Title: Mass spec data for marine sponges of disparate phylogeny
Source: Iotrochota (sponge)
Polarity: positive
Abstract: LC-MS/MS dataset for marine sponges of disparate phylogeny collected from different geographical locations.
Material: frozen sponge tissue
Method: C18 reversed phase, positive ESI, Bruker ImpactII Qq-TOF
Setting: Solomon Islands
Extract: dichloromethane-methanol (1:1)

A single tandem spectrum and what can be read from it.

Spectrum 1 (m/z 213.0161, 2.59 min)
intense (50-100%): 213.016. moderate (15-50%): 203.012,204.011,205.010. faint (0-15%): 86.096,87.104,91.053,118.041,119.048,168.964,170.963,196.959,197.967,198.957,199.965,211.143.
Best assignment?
No confident match or formula.
